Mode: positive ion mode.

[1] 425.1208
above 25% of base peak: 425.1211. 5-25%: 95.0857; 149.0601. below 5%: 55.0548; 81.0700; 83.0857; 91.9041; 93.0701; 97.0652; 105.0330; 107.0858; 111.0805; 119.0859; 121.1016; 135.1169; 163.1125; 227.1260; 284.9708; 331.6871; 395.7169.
Ion formula probably C21H22NaO8+. A better scan would help confirm this. Retention time: 4.2 min.

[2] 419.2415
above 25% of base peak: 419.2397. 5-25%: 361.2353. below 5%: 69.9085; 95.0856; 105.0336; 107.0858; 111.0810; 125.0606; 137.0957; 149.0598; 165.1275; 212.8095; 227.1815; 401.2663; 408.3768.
Ion formula probably C22H36NaO6+. A better scan would help confirm this. Retention time: 4.2 min.

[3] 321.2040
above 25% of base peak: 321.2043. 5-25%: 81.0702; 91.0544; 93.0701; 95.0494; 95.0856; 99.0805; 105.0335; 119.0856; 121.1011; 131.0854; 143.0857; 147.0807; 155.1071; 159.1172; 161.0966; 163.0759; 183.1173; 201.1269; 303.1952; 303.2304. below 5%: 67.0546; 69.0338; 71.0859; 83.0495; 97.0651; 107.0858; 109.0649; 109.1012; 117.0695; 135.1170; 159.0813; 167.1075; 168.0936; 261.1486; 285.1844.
Fragments with one fitting formula: 155.1071 C9H15O2+, 95.0856 C7H11+, 95.0494 C6H7O+, 91.0544 C7H7+, 81.0702 C6H9+. Possible markers: 91.0544 (benzyl or tropylium). Retention time: 4.2 min.

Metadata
Species: Homo sapiens
Mass spectrometer: Q Exactive
Time: day 13
Method: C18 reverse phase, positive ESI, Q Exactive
Extract: ethanol-water (1:1)
Material: skin swab
Clinical group: Staphylococcus aureus device infection
Treatment: bacteriophage therapy with antibiotics
Dataset: Bacteriophage
